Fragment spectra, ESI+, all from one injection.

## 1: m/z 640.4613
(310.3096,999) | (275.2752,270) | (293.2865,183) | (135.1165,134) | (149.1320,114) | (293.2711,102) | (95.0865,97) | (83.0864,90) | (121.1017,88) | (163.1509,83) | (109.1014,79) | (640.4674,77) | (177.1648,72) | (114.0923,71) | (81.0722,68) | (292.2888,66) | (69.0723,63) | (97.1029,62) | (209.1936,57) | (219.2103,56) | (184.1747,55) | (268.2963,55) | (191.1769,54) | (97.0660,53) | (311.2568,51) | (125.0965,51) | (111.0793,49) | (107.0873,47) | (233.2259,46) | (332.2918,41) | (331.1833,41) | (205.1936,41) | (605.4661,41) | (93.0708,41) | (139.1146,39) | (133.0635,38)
Formula candidates: C32H66NO11+, score 0.10. Small ions: 121.1017 C9H13+, 114.0923 C6H12NO+, 109.1014 C8H13+, 97.0660 C6H9O+, 95.0865 C7H11+, 83.0864 C6H11+. RT 9.4 min.

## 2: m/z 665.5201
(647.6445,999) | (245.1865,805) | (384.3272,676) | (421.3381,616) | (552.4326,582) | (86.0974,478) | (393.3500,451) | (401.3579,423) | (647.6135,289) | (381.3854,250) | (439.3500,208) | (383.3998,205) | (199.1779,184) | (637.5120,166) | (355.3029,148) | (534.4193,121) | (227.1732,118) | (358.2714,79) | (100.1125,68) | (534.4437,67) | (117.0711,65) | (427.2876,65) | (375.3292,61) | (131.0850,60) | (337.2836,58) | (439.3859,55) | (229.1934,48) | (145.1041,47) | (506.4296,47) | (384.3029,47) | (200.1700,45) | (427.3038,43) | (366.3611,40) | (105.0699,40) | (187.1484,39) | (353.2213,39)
C37H69N4O6+; most likely C37H68N4O6 as [M+H]+. No structure assigned. Confidence 0.93. RT 9.4 min.
Assigned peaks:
  86.0974 C5H12N+
  100.1125 C6H14N+
  105.0699 C8H9+
  117.0711 C9H9+
  131.0850 C10H11+
  227.1732 C12H23N2O2+
  229.1934 C17H25+
  245.1865 C12H25N2O3+
  381.3854 C24H49N2O+
  383.3998 C24H51N2O+
  384.3272 C26H42NO+
  393.3500 C24H45N2O2+
  421.3381 C20H45N4O5+
  427.2876 C21H39N4O5+
  427.3038 C24H43O6+
  439.3859 C26H51N2O3+
  506.4296 C30H56N3O3+
  552.4326 C31H58N3O5+

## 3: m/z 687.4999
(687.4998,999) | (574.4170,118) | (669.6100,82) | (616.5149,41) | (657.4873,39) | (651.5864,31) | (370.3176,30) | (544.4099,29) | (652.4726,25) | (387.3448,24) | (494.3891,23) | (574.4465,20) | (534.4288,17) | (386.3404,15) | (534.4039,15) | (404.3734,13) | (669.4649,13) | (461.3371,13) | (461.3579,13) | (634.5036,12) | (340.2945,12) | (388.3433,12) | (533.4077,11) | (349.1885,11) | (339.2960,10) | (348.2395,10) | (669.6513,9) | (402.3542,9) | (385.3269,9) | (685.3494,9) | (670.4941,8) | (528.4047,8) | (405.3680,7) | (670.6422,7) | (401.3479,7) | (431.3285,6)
C37H68N4NaO6+; most likely C37H68N4O6 as [M+Na]+. No structure assigned. Another ion of the same compound would help confirm this. Confidence 0.85. RT 9.4 min.
Assigned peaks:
  339.2960 C18H40N2NaO2+
  370.3176 C22H41N3Na+
  385.3269 C22H42N4Na+
  388.3433 C22H46NO4+
  402.3542 C23H48NO4+
  404.3734 C23H50NO4+
  431.3285 C26H43N2O3+
  494.3891 C26H53N3NaO4+
  534.4039 C34H52N3O2+
  657.4873 C36H66N4NaO5+ loss of CH2O
  687.4998 C37H68N4NaO6+ precursor

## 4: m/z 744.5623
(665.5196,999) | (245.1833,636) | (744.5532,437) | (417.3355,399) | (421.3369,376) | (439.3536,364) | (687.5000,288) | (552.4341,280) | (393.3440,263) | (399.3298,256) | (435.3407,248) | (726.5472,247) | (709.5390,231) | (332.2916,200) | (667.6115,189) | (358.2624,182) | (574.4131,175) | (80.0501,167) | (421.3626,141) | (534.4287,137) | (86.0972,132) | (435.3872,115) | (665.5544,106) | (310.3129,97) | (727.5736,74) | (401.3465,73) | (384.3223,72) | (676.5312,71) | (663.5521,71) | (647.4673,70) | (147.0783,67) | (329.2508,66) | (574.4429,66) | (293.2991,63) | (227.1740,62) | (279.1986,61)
Neutral losses: H2O to 726.5472. Small ions: 86.0972 C5H12N+, 80.0501 C5H6N+. RT 9.4 min.

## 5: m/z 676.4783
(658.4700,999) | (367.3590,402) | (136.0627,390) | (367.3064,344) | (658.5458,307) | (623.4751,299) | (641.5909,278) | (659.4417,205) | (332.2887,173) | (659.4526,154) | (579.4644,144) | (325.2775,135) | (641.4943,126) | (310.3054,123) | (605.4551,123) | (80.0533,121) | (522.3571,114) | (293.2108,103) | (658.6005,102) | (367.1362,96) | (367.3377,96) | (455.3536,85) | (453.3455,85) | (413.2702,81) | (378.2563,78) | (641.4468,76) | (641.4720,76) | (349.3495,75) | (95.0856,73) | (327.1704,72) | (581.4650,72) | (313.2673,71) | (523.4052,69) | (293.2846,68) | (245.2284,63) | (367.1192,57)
Neutral losses: NH3 to 659.4526, H2O to 658.4700. Small ions: 95.0856 C7H11+. RT 9.4 min.

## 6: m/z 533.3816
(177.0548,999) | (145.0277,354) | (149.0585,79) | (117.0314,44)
[M+H]+ of C32H52O6; probably COc1cc(C=CC(=O)OCCCCCCCCCCCCCCCCCCCCCC(=O)O)ccc1O or a near isomer. Class: Cinnamic acids and derivatives. Confidence 0.71. RT 9.4 min.
Assigned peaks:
  145.0277 C9H5O2+
  149.0585 C9H9O2+
  177.0548 C10H9O3+
Possible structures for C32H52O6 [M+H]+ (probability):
  COc1cc(C=CC(=O)OCCCCCCCCCCCCCCCCCCCCCC(=O)O)ccc1O, p=0.71
  other, p=0.29

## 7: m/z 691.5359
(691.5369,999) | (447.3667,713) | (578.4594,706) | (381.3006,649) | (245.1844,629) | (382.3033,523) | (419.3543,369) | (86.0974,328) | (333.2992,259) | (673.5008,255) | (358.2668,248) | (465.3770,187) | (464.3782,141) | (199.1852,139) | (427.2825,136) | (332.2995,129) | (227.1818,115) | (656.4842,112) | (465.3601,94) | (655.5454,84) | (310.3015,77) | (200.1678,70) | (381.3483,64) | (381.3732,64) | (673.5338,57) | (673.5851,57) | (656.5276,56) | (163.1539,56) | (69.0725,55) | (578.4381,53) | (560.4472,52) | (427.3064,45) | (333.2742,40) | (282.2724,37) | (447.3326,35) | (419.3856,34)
Small ions: 163.1539 C6H19N4O+, 86.0974 C5H12N+. Often a marker: 86.0974 (leucine or isoleucine immonium); isomers are possible. RT 9.4 min.

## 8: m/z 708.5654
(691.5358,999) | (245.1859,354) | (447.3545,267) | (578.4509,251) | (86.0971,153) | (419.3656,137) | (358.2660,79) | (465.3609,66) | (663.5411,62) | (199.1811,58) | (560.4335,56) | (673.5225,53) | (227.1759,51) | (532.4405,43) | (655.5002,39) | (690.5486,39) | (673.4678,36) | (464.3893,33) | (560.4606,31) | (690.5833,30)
Formula candidates: C44H74N3O4+, score 0.59. If C44H74N3O4+: assigned ions: 691.5358 C44H71N2O4+, 663.5411 C43H71N2O3+, 447.3545 C27H47N2O3+, 245.1859 C12H25N2O3+, 227.1759 C12H23N2O2+, 199.1811 C11H23N2O+, 86.0971 C5H12N+. Neutral losses: NH3 to 691.5358. RT 9.5 min.

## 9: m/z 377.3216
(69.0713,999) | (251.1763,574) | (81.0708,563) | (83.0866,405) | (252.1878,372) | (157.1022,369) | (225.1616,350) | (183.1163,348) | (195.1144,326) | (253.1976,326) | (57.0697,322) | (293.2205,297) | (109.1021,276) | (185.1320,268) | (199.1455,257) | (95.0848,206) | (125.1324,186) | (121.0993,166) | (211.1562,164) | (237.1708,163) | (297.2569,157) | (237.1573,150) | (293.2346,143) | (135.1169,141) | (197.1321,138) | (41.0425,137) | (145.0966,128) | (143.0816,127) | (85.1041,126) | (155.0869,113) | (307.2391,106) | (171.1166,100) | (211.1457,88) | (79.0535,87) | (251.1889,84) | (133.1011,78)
Small ions: 135.1169 C10H15+, 133.1011 C10H13+, 125.1324 C9H17+, 109.1021 C8H13+, 83.0866 C6H11+, 81.0708 C6H9+, 69.0713 C5H9+, 57.0697 C4H9+. RT 9.5 min.

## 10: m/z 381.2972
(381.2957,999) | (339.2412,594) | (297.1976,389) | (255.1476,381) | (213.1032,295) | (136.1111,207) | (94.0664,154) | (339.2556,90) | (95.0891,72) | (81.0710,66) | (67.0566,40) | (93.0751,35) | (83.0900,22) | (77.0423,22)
The ion is C21H42NaO4+. Another ion of the same compound would help confirm this. Some main peaks are unassigned, so the spectrum may be mixed. RT 9.5 min.

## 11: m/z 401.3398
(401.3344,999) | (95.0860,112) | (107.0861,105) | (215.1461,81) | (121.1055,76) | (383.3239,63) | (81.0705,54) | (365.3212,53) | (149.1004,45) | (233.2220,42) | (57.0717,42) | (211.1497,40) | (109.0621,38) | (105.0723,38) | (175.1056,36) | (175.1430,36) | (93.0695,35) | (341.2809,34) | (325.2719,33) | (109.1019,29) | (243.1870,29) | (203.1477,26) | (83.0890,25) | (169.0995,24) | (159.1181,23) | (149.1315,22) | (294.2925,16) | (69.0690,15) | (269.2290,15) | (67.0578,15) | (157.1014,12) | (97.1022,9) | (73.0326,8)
Small ions: 157.1014 C12H13+, 109.1019 C8H13+, 107.0861 C8H11+, 97.1022 C7H13+, 95.0860 C7H11+, 81.0705 C6H9+, 69.0690 C5H9+. RT 9.5 min.

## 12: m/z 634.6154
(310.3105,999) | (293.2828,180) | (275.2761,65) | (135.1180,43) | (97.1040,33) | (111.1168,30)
Formula candidates: C41H80NO3+, score 0.73. If right, neutral C41H79NO3, [M+H]+. If C41H80NO3+: fragments: 310.3105 C20H40NO+, 293.2828 C20H37O+, 135.1180 C10H15+. RT 9.5 min.

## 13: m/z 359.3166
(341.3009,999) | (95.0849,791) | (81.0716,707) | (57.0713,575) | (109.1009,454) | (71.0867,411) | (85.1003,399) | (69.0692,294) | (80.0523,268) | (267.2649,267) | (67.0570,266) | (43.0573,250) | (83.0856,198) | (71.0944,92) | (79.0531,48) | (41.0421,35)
Likely the lipid MG 18:0 (C21H42O4, [M+H]+). Confidence 0.73. RT 9.5 min.
Assigned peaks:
  57.0713 C4H9+
  69.0692 C5H9+
  71.0867 C5H11+
  79.0531 C6H7+
  83.0856 C6H11+
  85.1003 C6H13+
  95.0849 C7H11+
  109.1009 C8H13+

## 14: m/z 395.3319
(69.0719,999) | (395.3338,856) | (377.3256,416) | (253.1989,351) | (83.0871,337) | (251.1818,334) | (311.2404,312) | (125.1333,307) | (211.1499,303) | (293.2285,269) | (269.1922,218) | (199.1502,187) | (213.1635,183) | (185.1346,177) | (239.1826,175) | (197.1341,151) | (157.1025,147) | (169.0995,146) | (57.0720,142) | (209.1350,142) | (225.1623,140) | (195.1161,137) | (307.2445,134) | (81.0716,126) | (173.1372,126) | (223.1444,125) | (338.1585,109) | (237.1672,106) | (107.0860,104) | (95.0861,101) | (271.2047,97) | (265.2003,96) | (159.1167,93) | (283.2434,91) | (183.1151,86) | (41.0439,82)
The ion is C28H43O+. Another ion of the same compound would help confirm this. RT 9.5 min.

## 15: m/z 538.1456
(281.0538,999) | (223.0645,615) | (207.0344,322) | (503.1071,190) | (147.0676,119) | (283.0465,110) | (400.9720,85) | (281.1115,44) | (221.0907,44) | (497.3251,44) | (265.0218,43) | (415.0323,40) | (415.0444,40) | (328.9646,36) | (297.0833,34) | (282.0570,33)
Likely siloxane background ion. Confidence 0.95. RT 9.5 min.

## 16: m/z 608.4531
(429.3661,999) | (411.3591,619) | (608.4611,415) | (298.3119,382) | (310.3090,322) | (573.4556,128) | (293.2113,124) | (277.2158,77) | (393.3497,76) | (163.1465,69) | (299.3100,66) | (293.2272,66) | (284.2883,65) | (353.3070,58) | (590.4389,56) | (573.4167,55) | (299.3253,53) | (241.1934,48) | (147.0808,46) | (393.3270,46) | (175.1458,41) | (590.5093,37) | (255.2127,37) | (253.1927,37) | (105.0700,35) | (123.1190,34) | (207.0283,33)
Best ion formula, uncertain: C35H62NO7+. Confidence 0.80. RT 9.5 min.
Assigned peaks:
  147.0808 C10H11O+
  163.1465 C12H19+
  241.1934 C18H25+
  277.2158 C18H29O2+
  293.2113 C18H29O3+
  293.2272 C22H29+
  298.3119 C19H40NO+
  310.3090 C20H40NO+
  353.3070 C22H41O3+
  411.3591 C29H47O+
  573.4167 C35H57O6+ loss of H2O + NH3
  590.4389 C35H60NO6+ loss of H2O

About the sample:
Source given for the study: unidentified soil organisms
Mass spectrometer: TripleTOF 5600
Method: positive mode, TripleTOF 5600
Material: soil
Title: Nitrogen deposition soil samples
